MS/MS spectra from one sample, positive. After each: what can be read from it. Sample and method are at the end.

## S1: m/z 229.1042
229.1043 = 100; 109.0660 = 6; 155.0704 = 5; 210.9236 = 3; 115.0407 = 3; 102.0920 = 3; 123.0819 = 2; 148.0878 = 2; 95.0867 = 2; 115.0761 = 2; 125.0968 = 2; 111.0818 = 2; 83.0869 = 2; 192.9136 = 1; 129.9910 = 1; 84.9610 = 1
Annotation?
Low-mass fragments fit 155.0704 C8H11O3+, 115.0761 C6H11O2+. No formula scored well. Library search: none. Retention time: 2.2 min.

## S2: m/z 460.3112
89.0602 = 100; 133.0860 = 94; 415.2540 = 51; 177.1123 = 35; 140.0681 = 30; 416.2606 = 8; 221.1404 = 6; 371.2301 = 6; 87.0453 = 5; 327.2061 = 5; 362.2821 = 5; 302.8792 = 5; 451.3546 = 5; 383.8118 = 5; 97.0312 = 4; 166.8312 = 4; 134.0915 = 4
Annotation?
[M+NH4]+ of C20H42O10; best candidate, uncertain: PEG-10EO, CCOCCOCCOCCOCCOCCOCCOCCOCCOCCO. Retention time: 2.2 min.
Structure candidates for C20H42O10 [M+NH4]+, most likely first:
- PEG-10EO, CCOCCOCCOCCOCCOCCOCCOCCOCCOCCO, p=53%
- other, p=47%
Peak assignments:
- 415.2540 = C18H39O10+
- 177.1123 = C8H17O4+
- 133.0860 = C6H13O3+
- 89.0602 = C4H9O2+

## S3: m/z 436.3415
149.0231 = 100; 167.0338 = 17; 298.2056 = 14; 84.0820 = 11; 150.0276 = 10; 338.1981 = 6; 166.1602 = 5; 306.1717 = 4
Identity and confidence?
Ion C26H46NO4+, likely [M+NH4]+ of C26H42O4; structure open. This scan alone may not settle the call. Retention time: 2.3 min.
Structure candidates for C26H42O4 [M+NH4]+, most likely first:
- Dinonyl phthalate, CCCCCCCCCOC(=O)c1ccccc1C(=O)OCCCCCCCCC, p=10%
- Octyl decyl phthalate, CCCCCCCCCCOC(=O)c1ccccc1C(=O)OCCCCCCCC, p=5%
- 1-O-heptyl 2-O-undecyl benzene-1,2-dicarboxylate, CCCCCCCCCCCOC(=O)c1ccccc1C(=O)OCCCCCCC, p=3%
- bis(2-ethylheptyl) benzene-1,2-dicarboxylate, CCCCCC(CC)COC(=O)c1ccccc1C(=O)OCC(CC)CCCCC, p=3%
- other, p=79%
Peak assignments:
- 167.0338 = C8H7O4+
- 166.1602 = C11H20N+
- 149.0231 = C8H5O3+

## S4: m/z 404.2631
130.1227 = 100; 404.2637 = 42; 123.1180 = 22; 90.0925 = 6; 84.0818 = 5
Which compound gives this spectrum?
Tentative composition C20H38NO7+. Retention time: 2.3 min.
Peak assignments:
- 404.2637 = precursor
- 130.1227 = C7H16NO+
- 123.1180 = C9H15+
- 90.0925 = C4H12NO+
- 84.0818 = C5H10N+

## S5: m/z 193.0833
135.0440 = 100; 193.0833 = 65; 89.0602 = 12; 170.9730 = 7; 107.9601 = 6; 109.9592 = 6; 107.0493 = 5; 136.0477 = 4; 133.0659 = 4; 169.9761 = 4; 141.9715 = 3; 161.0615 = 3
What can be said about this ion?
Composition C9H14NaO3+; not identified further. This ion alone may not settle the call. Retention time: 2.1 min.

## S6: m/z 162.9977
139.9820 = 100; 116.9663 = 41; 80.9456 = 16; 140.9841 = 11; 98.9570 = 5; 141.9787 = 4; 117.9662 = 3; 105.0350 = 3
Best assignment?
Reads as inorganic or metal-containing ion. Retention time: 2.3 min.

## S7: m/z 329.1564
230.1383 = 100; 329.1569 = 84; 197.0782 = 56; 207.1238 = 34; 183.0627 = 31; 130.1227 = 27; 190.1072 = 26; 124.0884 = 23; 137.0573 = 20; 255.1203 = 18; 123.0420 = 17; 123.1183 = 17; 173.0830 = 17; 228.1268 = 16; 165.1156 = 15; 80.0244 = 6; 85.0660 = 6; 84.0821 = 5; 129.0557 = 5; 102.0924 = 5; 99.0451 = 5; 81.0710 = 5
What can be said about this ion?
Low-mass fragments fit 80.0244 C3H2N3+. No formula scored well. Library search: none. Retention time: 2.1 min.

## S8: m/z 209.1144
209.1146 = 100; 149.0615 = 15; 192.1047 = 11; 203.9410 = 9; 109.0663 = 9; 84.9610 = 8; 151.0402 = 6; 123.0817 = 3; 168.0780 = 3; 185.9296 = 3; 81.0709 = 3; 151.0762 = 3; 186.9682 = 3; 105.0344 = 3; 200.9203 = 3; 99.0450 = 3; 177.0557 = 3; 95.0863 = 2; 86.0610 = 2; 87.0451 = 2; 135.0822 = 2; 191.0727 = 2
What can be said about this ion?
Composition C10H18NaO3+; not identified further. Retention time: 2.1 min.

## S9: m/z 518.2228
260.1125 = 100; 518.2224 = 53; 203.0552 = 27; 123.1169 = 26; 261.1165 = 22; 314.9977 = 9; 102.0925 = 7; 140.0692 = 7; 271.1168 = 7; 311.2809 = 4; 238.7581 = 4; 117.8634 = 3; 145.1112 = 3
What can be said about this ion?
Reads as siloxane background ion. This scan alone may not settle the call. Retention time: 2.2 min.

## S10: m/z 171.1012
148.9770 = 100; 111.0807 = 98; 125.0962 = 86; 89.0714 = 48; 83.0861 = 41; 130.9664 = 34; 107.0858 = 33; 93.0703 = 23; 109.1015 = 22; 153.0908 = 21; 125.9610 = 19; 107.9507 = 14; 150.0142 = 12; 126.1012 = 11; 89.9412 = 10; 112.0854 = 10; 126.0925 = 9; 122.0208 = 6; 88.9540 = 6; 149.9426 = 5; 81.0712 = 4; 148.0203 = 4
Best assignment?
Ion C9H15O3+, likely [M+H]+ of C9H14O3; structure open. Retention time: 2.2 min.
Peak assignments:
- 153.0908 = C9H13O2+
- 125.0962 = C8H13O+
- 111.0807 = C7H11O+
- 109.1015 = C8H13+
- 107.0858 = C8H11+
- 93.0703 = C7H9+
- 83.0861 = C6H11+

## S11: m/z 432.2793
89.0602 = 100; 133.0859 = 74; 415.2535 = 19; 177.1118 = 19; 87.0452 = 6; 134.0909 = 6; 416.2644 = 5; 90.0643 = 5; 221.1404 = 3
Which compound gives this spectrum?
Likely Nonaethylene glycol, OCCOCCOCCOCCOCCOCCOCCOCCOCCO (C18H38O10, [M+NH4]+). Retention time: 2.1 min.
Structure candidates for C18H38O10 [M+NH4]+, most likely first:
- Nonaethylene glycol, OCCOCCOCCOCCOCCOCCOCCOCCOCCO, p=88%
- other, p=12%
Peak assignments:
- 415.2535 = C18H39O10+
- 177.1118 = C8H17O4+ (piece *CCOCCOCCOCCO)
- 133.0859 = C6H13O3+ (piece *CCOCCOCCO)
- 89.0602 = C4H9O2+ (piece *CCOCCO)
- 87.0452 = C4H7O2+

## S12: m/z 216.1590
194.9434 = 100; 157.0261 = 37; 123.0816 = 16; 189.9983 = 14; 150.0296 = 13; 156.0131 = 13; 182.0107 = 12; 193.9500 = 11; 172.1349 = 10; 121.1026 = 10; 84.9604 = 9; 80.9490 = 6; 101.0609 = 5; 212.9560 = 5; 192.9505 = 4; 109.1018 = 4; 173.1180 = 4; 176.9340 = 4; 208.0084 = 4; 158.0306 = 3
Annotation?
Tentative composition C11H22NO3+. This scan alone may not settle the call. Much of the strong signal is not assigned to this ion. Retention time: 2.2 min.

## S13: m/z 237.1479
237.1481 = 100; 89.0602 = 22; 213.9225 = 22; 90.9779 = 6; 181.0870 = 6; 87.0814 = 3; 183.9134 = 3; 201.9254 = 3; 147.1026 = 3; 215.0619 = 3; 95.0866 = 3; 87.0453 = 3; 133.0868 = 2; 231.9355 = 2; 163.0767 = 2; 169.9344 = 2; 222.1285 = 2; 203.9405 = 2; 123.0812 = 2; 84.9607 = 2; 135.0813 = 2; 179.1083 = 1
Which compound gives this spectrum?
Composition C14H21O3+; not identified further. This scan alone may not settle the call. Retention time: 2.3 min.

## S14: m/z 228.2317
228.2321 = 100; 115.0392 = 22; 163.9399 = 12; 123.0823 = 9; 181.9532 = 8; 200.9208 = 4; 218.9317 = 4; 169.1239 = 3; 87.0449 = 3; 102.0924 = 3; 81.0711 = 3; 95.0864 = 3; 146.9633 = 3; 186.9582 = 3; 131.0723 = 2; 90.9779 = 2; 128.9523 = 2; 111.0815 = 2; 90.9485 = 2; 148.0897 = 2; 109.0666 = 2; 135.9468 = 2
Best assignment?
Composition C14H30NO+; not identified further. This scan alone may not settle the call. Retention time: 2.1 min.

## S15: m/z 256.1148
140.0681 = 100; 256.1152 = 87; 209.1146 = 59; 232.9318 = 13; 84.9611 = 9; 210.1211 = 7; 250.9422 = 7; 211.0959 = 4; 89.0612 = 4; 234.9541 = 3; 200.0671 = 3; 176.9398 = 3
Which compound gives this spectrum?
Tentative composition C10H19NNaO5+. This ion alone may not settle the call. Retention time: 2.1 min.
Peak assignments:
- 256.1152 = precursor
- 140.0681 = C5H11NNaO2+

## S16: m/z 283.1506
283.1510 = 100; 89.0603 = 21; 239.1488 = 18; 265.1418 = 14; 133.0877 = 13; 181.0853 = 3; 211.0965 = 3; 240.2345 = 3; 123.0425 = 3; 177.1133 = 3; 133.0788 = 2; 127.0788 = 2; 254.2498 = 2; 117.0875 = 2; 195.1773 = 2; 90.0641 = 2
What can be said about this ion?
Tentative composition C13H24NaO5+. This scan alone may not settle the call. Retention time: 2.1 min.

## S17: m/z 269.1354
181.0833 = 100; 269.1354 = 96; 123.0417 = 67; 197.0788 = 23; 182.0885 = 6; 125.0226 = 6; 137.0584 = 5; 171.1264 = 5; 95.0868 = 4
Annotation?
Tentative composition C12H22NaO5+. Retention time: 2.1 min.
Peak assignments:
- 269.1354 = precursor
- 197.0788 = C8H14NaO4+
- 181.0833 = C8H14NaO3+
- 137.0584 = C6H10NaO2+
- 123.0417 = C5H8NaO2+

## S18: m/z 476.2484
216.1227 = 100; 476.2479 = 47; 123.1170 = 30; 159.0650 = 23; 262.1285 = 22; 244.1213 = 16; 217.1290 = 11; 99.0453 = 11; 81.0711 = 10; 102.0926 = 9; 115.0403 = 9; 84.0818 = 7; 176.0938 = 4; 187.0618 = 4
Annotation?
Composition C22H38NO10+; not identified further. This scan alone may not settle the call. Retention time: 2.1 min.
Peak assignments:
- 476.2479 = precursor
- 262.1285 = C11H20NO6+
- 216.1227 = C10H18NO4+
- 159.0650 = C7H11O4+
- 123.1170 = C9H15+

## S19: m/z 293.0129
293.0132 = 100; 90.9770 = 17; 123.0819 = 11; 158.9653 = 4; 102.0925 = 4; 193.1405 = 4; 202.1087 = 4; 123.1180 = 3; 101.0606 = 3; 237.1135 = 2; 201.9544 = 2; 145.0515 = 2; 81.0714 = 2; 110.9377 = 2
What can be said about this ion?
Composition C9H10N4NaO2S2+; not identified further. This ion alone may not settle the call. Retention time: 2.2 min.

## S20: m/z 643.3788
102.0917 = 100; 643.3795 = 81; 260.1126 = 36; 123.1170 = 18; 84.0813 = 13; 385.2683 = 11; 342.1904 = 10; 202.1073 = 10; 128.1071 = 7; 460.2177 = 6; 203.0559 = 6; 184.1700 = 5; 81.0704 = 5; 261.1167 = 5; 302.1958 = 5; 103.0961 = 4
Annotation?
Low-mass fragments fit 128.1071 C7H14NO+, 123.1170 C9H15+, 102.0917 C5H12NO+, 84.0813 C5H10N+, 81.0704 C6H9+. No formula scored well. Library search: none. Retention time: 2.1 min.

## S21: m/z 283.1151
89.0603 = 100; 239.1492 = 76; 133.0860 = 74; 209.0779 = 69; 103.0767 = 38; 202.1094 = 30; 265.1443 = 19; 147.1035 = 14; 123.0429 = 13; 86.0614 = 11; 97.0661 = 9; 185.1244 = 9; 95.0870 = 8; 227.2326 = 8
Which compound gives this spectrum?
Tentative composition C12H20NaO6+. This scan alone may not settle the call. Retention time: 2.2 min.

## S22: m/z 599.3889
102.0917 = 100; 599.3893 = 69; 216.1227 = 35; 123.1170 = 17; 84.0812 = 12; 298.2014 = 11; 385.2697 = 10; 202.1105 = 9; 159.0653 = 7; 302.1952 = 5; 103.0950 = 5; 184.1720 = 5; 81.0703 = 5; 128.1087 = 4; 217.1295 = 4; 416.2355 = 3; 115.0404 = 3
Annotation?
Low-mass fragments fit 123.1170 C9H15+, 102.0917 C5H12NO+, 84.0812 C5H10N+. No formula scored well. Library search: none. Retention time: 2.2 min.

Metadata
Listed for the study as a whole: Homo sapiens, environmental samples
Acquired on: Orbitrap (Q-Exactive)
Study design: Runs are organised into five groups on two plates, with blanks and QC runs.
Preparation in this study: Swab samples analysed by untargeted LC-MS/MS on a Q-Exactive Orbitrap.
Material: swab
Accession: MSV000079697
